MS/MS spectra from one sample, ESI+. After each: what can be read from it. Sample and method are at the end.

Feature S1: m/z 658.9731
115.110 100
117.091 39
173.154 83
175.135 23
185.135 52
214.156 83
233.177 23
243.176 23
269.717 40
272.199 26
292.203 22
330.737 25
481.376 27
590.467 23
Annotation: Unassigned. Observed at 9.7 min.

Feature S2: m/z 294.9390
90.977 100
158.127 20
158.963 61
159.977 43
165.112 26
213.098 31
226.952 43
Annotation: Reads as salt cluster ion (C4O4F6Na3+). (p = 0.97). Observed at 9.7 min.

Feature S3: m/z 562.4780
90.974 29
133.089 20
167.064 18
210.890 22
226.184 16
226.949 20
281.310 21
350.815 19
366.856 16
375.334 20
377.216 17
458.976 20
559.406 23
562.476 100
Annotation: The ion is C33H65NNaO4+. Another ion of the same compound would help confirm this. Much of the strong signal is not assigned to this ion. Observed at 9.7 min.

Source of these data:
Organism or sample type: Homo sapiens
Instrument: maXis
Run details: method: C18 positive ESI, maXis Q-TOF; time: week 8.5; clinical group: healthy; treatment: personal products resumed; material: skin swab, Face
Study: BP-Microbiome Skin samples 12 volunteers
